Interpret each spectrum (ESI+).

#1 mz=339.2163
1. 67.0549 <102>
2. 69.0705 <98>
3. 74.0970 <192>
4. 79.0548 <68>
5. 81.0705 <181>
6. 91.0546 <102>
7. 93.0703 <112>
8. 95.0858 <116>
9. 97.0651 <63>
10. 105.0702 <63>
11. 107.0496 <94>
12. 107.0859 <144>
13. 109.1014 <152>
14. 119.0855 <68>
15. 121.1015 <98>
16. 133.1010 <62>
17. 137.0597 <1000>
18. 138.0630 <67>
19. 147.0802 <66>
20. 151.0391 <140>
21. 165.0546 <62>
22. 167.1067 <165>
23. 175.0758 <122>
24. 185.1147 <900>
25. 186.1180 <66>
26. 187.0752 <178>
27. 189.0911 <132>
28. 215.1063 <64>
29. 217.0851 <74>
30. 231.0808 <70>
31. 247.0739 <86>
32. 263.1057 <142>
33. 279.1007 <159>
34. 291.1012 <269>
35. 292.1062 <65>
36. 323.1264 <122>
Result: Best ion formula, uncertain: C19H31O5+. Eluted at 8.2 min.
Possible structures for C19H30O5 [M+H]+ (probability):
- Shiromodiol diacetate, CC(=O)OC1CC(C)=CCCC2(C)OC2C(OC(C)=O)C1C(C)C: 19%
- CC(=O)OCC=C(C)CCC=C(C)C(CC=C(C)CO)OC(C)=O: 8%
- CC(=O)OCC(C)=CCC(OC(C)=O)C(C)=CCCC(C)=CCO: 7%
- something else: 66%
Assigned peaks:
- 67.0549: C5H7+
- 69.0705: C5H9+
- 79.0548: C6H7+
- 81.0705: C6H9+
- 91.0546: C7H7+
- 93.0703: C7H9+
- 95.0858: C7H11+
- 97.0651: C6H9O+
- 105.0702: C8H9+
- 107.0496: C7H7O+
- 107.0859: C8H11+
- 109.1014: C8H13+
- 119.0855: C9H11+
- 137.0597: C8H9O2+
- 151.0391: C8H7O3+
- 165.0546: C9H9O3+
- 167.1067: C10H15O2+
- 175.0758: C11H11O2+

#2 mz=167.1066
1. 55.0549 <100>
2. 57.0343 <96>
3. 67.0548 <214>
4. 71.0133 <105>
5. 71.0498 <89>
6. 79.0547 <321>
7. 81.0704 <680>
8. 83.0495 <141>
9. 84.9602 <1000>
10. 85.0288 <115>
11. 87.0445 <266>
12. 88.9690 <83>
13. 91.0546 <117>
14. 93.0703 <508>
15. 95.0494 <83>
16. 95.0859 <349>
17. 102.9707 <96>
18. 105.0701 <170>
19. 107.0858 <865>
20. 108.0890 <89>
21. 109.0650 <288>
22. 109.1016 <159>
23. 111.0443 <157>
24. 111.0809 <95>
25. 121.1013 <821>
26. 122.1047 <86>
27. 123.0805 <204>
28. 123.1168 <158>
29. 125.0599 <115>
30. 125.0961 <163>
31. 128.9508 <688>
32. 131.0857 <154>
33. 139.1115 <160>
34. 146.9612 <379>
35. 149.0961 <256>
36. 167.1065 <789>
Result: C10H15O2+; most likely C10H14O2 as [M+H]+. No structure assigned. Eluted at 8.3 min.
Assigned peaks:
- 55.0549: C4H7+
- 57.0343: C3H5O+
- 67.0548: C5H7+
- 71.0133: C3H3O2+ (C7H12 lost)
- 71.0498: C4H7O+ (C6H8O lost)
- 79.0547: C6H7+ (C4H8O2 lost)
- 81.0704: C6H9+ (C4H6O2 lost)
- 83.0495: C5H7O+ (C5H8O lost)
- 85.0288: C4H5O2+ (C6H10 lost)
- 87.0445: C4H7O2+ (C6H8 lost)
- 91.0546: C7H7+ (C3H8O2 lost)
- 93.0703: C7H9+ (C3H6O2 lost)
- 95.0494: C6H7O+ (C4H8O lost)
- 95.0859: C7H11+ (C3H4O2 lost)
- 105.0701: C8H9+ (C2H6O2 lost)
- 107.0858: C8H11+ (C2H4O2 lost)
- 109.0650: C7H9O+ (C3H6O lost)
- 109.1016: C8H13+ (C2H2O2 lost)
- 111.0443: C6H7O2+ (C4H8 lost)
- 111.0809: C7H11O+ (C3H4O lost)
- 123.1168: C9H15+ (CO2 lost)
- 125.0599: C7H9O2+ (C3H6 lost)
- 125.0961: C8H13O+ (C2H2O lost)
- 139.1115: C9H15O+ (CO lost)
- 167.1065: C10H15O2+ precursor

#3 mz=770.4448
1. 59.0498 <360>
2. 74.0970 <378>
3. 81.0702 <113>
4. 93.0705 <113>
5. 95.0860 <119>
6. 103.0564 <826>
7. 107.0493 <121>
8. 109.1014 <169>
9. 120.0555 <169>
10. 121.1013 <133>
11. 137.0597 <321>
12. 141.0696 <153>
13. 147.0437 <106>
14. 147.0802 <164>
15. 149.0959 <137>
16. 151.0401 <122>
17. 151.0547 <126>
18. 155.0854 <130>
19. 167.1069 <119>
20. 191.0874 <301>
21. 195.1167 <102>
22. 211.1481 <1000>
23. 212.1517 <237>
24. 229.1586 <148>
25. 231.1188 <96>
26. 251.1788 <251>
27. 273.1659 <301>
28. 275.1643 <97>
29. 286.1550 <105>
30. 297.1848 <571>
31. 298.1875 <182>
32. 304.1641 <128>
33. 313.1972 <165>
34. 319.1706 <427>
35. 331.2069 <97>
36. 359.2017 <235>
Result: Fragments with one fitting formula: 155.0854 C12H11+, 151.0547 C12H7+, 120.0555 C6H6N3+, 109.1014 C8H13+, 107.0493 C7H7O+, 95.0860 C7H11+, 93.0705 C7H9+, 81.0702 C6H9+, 74.0970 C4H12N+, 59.0498 C3H7O+. Eluted at 8.2 min.

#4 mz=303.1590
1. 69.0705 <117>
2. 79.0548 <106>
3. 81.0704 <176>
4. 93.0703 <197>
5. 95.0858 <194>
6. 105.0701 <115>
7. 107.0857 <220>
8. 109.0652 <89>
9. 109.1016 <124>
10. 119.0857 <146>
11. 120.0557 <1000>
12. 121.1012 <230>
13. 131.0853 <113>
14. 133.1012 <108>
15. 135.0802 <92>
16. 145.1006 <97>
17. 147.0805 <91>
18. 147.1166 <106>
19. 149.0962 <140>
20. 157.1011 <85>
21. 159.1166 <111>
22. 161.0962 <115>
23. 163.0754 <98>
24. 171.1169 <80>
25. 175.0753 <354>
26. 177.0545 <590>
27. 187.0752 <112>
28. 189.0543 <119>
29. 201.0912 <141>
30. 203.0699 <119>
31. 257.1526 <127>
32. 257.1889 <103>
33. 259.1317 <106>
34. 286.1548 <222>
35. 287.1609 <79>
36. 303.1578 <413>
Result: Best ion formula, uncertain: C18H23O4+. This ion alone may not settle the call. Eluted at 8.4 min.
Assigned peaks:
- 69.0705: C5H9+
- 79.0548: C6H7+
- 81.0704: C6H9+
- 93.0703: C7H9+
- 95.0858: C7H11+
- 105.0701: C8H9+
- 107.0857: C8H11+
- 109.0652: C7H9O+
- 109.1016: C8H13+
- 119.0857: C9H11+
- 147.1166: C11H15+
- 157.1011: C12H13+
- 161.0962: C11H13O+
- 163.0754: C10H11O2+
- 171.1169: C13H15+
- 175.0753: C11H11O2+
- 177.0545: C10H9O3+
- 187.0752: C12H11O2+
- 189.0543: C11H9O3+
- 201.0912: C13H13O2+
- 203.0699: C12H11O3+
- 303.1578: C18H23O4+ precursor

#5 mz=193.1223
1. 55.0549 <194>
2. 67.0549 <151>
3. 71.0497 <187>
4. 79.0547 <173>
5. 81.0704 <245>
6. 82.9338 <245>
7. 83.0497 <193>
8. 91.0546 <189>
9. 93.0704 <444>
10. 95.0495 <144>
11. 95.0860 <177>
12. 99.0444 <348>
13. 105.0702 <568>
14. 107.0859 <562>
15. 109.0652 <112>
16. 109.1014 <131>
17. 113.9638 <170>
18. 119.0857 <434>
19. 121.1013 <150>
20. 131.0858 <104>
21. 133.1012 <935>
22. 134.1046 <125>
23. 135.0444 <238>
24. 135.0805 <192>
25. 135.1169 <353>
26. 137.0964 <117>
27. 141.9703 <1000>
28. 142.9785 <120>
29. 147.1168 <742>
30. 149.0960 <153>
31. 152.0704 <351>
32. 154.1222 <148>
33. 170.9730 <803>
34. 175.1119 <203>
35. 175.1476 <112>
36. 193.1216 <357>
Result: Composition C12H17O2+; not identified further. Eluted at 8.4 min.
Assigned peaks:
- 55.0549: C4H7+
- 67.0549: C5H7+
- 71.0497: C4H7O+
- 79.0547: C6H7+
- 81.0704: C6H9+
- 83.0497: C5H7O+
- 91.0546: C7H7+
- 93.0704: C7H9+
- 95.0495: C6H7O+ (C6H10O lost)
- 95.0860: C7H11+ (C5H6O2 lost)
- 99.0444: C5H7O2+ (C7H10 lost)
- 105.0702: C8H9+ (C4H8O2 lost)
- 107.0859: C8H11+ (C4H6O2 lost)
- 109.0652: C7H9O+ (C5H8O lost)
- 109.1014: C8H13+ (C4H4O2 lost)
- 119.0857: C9H11+ (C3H6O2 lost)
- 135.0444: C8H7O2+ (C4H10 lost)
- 135.1169: C10H15+ (C2H2O2 lost)
- 137.0964: C9H13O+ (C3H4O lost)
- 147.1168: C11H15+ (CH2O2 lost)
- 175.1119: C12H15O+ (H2O lost)
- 193.1216: C12H17O2+ precursor

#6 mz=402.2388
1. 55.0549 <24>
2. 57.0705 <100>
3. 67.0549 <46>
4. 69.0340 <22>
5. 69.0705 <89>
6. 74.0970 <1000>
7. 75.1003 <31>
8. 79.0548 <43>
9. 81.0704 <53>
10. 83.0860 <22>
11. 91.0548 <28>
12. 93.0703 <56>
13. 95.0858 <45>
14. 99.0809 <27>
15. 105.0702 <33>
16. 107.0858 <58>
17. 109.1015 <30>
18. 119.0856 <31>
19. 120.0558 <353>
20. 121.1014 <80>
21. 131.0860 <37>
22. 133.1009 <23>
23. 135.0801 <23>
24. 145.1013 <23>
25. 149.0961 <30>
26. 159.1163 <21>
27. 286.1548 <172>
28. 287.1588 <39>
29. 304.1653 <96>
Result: Tentative formulas, best first: C22H32N3O4+ (score 0.56, explains 94%). Top candidate: [M+H]+ of C22H31N3O4. Assuming C22H32N3O4+: peaks explained: 304.1653 C16H22N3O3+, 286.1548 C16H20N3O2+, 120.0558 C6H6N3+, 107.0858 C8H11+, 95.0858 C7H11+, 93.0703 C7H9+, 81.0704 C6H9+, 79.0548 C6H7+, 74.0970 C4H12N+, 69.0705 C5H9+, 67.0549 C5H7+, 57.0705 C4H9+. Eluted at 8.4 min.

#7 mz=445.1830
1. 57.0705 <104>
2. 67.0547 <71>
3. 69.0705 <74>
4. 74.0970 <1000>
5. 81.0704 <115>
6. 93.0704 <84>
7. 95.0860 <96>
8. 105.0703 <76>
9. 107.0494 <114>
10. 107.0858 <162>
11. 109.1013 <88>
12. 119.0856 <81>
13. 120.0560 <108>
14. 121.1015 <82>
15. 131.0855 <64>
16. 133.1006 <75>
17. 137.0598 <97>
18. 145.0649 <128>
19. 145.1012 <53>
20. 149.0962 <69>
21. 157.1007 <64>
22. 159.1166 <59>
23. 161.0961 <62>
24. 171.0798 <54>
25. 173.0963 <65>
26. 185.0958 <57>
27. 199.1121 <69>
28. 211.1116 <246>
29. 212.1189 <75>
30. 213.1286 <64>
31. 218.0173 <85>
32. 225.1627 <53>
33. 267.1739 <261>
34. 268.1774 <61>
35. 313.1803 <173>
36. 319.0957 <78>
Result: Best ion formula, uncertain: C22H30NaO8+. A better scan would help confirm this. Eluted at 8.3 min.

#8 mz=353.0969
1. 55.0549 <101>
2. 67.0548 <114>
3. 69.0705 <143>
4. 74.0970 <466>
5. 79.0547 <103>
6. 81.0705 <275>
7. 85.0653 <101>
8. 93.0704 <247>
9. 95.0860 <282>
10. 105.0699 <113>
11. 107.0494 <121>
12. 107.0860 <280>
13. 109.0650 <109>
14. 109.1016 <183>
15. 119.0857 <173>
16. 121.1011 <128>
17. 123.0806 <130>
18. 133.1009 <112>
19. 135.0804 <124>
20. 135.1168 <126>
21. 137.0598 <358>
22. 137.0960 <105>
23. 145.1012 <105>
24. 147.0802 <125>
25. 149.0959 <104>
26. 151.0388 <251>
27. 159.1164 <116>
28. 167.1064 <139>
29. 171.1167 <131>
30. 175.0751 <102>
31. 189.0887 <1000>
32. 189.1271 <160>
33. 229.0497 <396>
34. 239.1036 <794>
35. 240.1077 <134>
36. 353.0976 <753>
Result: Fragments with one fitting formula: 171.1167 C13H15+, 151.0388 C8H7O3+, 137.0960 C9H13O+, 135.1168 C10H15+, 119.0857 C9H11+, 109.1016 C8H13+, 109.0650 C7H9O+, 107.0860 C8H11+, 107.0494 C7H7O+, 105.0699 C8H9+, 95.0860 C7H11+, 93.0704 C7H9+, 85.0653 C5H9O+, 81.0705 C6H9+, 79.0547 C6H7+, 74.0970 C4H12N+, 69.0705 C5H9+, 67.0548 C5H7+. Eluted at 8.4 min.

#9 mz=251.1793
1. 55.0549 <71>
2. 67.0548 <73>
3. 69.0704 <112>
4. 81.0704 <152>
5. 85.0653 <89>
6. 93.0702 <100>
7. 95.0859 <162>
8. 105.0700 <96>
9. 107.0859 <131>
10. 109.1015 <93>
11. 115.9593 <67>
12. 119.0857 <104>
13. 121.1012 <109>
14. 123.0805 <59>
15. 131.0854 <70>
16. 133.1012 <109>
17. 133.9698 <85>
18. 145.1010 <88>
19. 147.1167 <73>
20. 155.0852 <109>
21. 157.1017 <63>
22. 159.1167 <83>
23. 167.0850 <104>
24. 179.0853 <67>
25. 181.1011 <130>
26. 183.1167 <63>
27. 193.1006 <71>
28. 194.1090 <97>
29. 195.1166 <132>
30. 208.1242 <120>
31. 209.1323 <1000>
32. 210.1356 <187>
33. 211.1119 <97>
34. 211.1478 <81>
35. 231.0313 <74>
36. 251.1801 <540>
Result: Composition C19H23+; not identified further. A better scan would help confirm this. Eluted at 8.3 min.
Assigned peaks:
- 55.0549: C4H7+
- 67.0548: C5H7+
- 69.0704: C5H9+
- 81.0704: C6H9+
- 93.0702: C7H9+
- 95.0859: C7H11+
- 105.0700: C8H9+
- 107.0859: C8H11+
- 109.1015: C8H13+
- 119.0857: C9H11+
- 147.1167: C11H15+
- 155.0852: C12H11+ (C7H12 lost)
- 157.1017: C12H13+ (C7H10 lost)
- 167.0850: C13H11+ (C6H12 lost)
- 179.0853: C14H11+ (C5H12 lost)
- 181.1011: C14H13+ (C5H10 lost)
- 183.1167: C14H15+ (C5H8 lost)
- 195.1166: C15H15+ (C4H8 lost)
- 208.1242: C16H16+•
- 209.1323: C16H17+ (C3H6 lost)
- 211.1478: C16H19+ (C3H4 lost)
- 251.1801: C19H23+ precursor

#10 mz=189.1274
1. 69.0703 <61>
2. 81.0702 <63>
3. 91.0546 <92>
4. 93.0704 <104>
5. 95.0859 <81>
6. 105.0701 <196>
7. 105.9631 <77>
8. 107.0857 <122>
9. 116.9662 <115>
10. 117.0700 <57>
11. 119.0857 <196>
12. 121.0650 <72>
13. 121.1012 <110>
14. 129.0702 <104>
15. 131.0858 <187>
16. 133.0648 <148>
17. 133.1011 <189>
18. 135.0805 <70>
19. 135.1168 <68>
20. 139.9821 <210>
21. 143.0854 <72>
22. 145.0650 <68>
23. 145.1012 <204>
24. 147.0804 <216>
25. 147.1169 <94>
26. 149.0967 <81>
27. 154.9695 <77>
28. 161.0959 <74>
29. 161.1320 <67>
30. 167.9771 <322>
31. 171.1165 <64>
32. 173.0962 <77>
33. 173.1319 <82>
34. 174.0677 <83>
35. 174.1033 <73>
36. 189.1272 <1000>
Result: Best ion formula, uncertain: C13H17O+. Eluted at 8.4 min.
Assigned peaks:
- 69.0703: C5H9+
- 81.0702: C6H9+
- 91.0546: C7H7+ (C6H10O lost)
- 93.0704: C7H9+ (C6H8O lost)
- 95.0859: C7H11+ (C6H6O lost)
- 105.0701: C8H9+ (C5H8O lost)
- 107.0857: C8H11+ (C5H6O lost)
- 117.0700: C9H9+ (C4H8O lost)
- 119.0857: C9H11+ (C4H6O lost)
- 121.0650: C8H9O+ (C5H8 lost)
- 129.0702: C10H9+ (C3H8O lost)
- 133.0648: C9H9O+ (C4H8 lost)
- 135.1168: C10H15+ (C3H2O lost)
- 143.0854: C11H11+ (C2H6O lost)
- 145.0650: C10H9O+ (C3H8 lost)
- 147.1169: C11H15+ (C2H2O lost)
- 161.0959: C11H13O+ (C2H4 lost)
- 161.1320: C12H17+ (CO lost)
- 171.1165: C13H15+ (H2O lost)
- 173.0962: C12H13O+ (CH4 lost)
- 174.1033: C12H14O+•
- 189.1272: C13H17O+ precursor

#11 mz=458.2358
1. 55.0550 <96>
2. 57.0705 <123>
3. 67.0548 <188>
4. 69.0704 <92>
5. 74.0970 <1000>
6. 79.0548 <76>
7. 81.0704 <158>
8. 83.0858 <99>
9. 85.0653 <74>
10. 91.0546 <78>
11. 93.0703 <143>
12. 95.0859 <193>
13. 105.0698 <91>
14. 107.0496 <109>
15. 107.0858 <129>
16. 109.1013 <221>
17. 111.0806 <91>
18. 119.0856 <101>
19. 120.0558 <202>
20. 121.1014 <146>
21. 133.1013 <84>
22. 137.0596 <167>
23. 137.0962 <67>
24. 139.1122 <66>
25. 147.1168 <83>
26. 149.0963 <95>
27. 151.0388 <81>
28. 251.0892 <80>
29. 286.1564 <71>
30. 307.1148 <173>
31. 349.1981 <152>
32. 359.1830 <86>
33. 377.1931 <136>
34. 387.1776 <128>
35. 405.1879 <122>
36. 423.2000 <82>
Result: Fragments with one fitting formula: 151.0388 C8H7O3+, 147.1168 C11H15+, 139.1122 C9H15O+, 137.0962 C9H13O+, 120.0558 C6H6N3+, 119.0856 C9H11+, 111.0806 C7H11O+, 109.1013 C8H13+, 107.0858 C8H11+, 107.0496 C7H7O+, 105.0698 C8H9+, 95.0859 C7H11+, 93.0703 C7H9+, 91.0546 C7H7+, 85.0653 C5H9O+, 83.0858 C6H11+, 81.0704 C6H9+, 79.0548 C6H7+, 74.0970 C4H12N+, 69.0704 C5H9+, 67.0548 C5H7+. Eluted at 8.3 min.

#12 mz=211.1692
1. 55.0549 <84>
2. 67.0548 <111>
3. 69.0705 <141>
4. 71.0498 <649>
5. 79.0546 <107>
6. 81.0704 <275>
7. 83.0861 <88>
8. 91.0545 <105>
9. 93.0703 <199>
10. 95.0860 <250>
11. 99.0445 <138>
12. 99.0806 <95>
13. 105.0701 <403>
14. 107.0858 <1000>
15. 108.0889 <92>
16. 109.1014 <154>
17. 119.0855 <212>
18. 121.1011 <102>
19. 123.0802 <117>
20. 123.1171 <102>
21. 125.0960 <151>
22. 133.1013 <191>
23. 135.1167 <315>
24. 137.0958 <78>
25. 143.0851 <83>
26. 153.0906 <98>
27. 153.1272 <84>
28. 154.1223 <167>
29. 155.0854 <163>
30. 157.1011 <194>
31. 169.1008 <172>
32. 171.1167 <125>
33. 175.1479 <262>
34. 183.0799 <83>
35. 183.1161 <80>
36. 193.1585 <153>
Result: C13H23O2+; most likely C13H22O2 as [M+H]+. No structure assigned. Eluted at 8.3 min.
Possible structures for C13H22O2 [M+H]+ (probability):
- CC(=O)CCC=C(C)CCC(=O)C(C)C (in silico): 9%
- C=C1CCC(O)C(C)(C)C1CCC(C)=O: 7%
- 4-(4-hydroxy-2,6,6-trimethylcyclohexen-1-yl)butan-2-one, CC(=O)CCC1=C(C)CC(O)CC1(C)C: 4%
- something else: 80%
Assigned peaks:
- 55.0549: C4H7+
- 67.0548: C5H7+
- 69.0705: C5H9+
- 71.0498: C4H7O+
- 79.0546: C6H7+
- 81.0704: C6H9+
- 83.0861: C6H11+
- 91.0545: C7H7+
- 93.0703: C7H9+
- 95.0860: C7H11+
- 99.0445: C5H7O2+
- 99.0806: C6H11O+
- 105.0701: C8H9+
- 107.0858: C8H11+
- 109.1014: C8H13+
- 123.1171: C9H15+ (C4H8O2 lost)
- 125.0960: C8H13O+ (C5H10O lost)
- 135.1167: C10H15+ (C3H8O2 lost)
- 137.0958: C9H13O+ (C4H10O lost)
- 153.0906: C9H13O2+ (C4H10 lost)
- 153.1272: C10H17O+ (C3H6O lost)
- 175.1479: C13H19+ (2 H2O lost)
- 193.1585: C13H21O+ (H2O lost)

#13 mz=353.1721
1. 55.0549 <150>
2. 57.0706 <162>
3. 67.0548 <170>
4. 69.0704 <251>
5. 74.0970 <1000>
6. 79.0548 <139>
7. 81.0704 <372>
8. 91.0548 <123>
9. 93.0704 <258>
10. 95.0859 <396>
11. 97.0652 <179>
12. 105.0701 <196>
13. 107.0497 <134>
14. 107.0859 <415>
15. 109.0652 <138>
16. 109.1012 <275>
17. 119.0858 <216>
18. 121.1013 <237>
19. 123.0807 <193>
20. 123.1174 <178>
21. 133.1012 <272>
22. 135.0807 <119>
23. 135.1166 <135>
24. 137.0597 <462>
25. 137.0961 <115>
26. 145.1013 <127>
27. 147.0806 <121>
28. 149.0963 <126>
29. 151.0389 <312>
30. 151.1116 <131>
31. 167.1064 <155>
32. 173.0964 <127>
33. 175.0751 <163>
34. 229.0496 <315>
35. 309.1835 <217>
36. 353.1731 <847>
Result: Best ion formula, uncertain: C20H26NaO4+. Eluted at 8.3 min.
Assigned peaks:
- 55.0549: C4H7+
- 57.0706: C4H9+
- 67.0548: C5H7+
- 69.0704: C5H9+
- 79.0548: C6H7+
- 81.0704: C6H9+
- 91.0548: C7H7+
- 93.0704: C7H9+
- 95.0859: C7H11+
- 97.0652: C6H9O+
- 105.0701: C8H9+
- 107.0497: C7H7O+
- 107.0859: C8H11+
- 109.0652: C7H9O+
- 109.1012: C8H13+
- 119.0858: C9H11+
- 123.1174: C9H15+
- 135.1166: C10H15+
- 137.0597: C8H9O2+
- 137.0961: C9H13O+
- 151.0389: C8H7O3+
- 151.1116: C10H15O+
- 167.1064: C10H15O2+
- 173.0964: C12H13O+
- 175.0751: C11H11O2+
- 309.1835: C19H26NaO2+ (CO2 lost)
- 353.1731: C20H26NaO4+ precursor

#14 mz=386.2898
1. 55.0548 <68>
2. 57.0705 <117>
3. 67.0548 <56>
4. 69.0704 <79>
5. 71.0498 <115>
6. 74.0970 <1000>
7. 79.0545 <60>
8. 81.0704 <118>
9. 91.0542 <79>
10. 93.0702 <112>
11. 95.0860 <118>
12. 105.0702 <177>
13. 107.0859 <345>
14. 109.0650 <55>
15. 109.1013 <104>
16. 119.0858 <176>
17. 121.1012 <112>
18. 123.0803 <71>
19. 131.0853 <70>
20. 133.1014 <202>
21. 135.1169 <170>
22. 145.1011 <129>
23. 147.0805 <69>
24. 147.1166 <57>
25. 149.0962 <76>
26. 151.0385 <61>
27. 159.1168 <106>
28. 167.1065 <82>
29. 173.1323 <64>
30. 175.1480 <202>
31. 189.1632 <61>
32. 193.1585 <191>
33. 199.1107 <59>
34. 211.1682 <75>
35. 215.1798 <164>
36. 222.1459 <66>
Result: Best ion formula, uncertain: C21H40NO5+. Eluted at 8.3 min.
Assigned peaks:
- 55.0548: C4H7+
- 57.0705: C4H9+
- 67.0548: C5H7+
- 69.0704: C5H9+
- 71.0498: C4H7O+
- 74.0970: C4H12N+
- 79.0545: C6H7+
- 81.0704: C6H9+
- 91.0542: C7H7+
- 93.0702: C7H9+
- 95.0860: C7H11+
- 105.0702: C8H9+
- 107.0859: C8H11+
- 109.0650: C7H9O+
- 109.1013: C8H13+
- 119.0858: C9H11+
- 135.1169: C10H15+
- 147.1166: C11H15+
- 151.0385: C8H7O3+
- 167.1065: C10H15O2+
- 173.1323: C13H17+
- 175.1480: C13H19+
- 189.1632: C14H21+
- 193.1585: C13H21O+

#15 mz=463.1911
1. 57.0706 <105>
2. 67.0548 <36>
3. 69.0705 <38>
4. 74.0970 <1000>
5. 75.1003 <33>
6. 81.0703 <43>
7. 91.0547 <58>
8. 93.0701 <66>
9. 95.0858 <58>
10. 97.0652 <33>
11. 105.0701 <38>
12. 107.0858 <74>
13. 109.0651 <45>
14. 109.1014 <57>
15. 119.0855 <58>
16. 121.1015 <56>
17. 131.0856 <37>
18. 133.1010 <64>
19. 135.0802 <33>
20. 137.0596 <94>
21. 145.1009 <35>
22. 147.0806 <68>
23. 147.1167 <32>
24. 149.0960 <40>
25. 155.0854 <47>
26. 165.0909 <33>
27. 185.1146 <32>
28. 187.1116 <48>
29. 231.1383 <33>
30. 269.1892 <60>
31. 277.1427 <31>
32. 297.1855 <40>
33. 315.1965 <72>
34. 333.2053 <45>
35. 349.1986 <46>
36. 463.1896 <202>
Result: Fragments with one fitting formula: 119.0855 C9H11+, 109.1014 C8H13+, 107.0858 C8H11+, 95.0858 C7H11+, 93.0701 C7H9+, 91.0547 C7H7+, 74.0970 C4H12N+. Eluted at 8.3 min.

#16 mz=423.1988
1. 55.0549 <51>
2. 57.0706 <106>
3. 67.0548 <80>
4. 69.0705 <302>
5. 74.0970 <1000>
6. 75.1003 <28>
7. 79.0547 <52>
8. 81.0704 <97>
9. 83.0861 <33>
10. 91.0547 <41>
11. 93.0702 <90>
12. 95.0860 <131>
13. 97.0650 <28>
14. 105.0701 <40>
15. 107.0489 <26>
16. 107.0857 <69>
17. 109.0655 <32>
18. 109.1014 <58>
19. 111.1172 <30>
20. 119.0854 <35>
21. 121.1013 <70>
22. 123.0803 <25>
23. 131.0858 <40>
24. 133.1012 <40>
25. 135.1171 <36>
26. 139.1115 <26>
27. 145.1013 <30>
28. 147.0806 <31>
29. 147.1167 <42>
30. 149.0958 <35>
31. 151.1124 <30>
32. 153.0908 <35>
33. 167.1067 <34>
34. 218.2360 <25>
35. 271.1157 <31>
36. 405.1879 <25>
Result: Best ion formula, uncertain: C20H32NaO8+. This spectrum alone may not be enough to confirm it. Much of the strong signal is not assigned to this ion. Eluted at 8.4 min.

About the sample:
Source given for the study: environmental samples
Mass spectrometer: Q Exactive HF
Preparation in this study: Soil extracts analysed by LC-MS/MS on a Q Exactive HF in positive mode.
Material: forest soil
Method: positive mode LC-MS/MS, Q Exactive HF
Setting: forest
Study: Tuebingen Forest Soil Meta-Metabolome
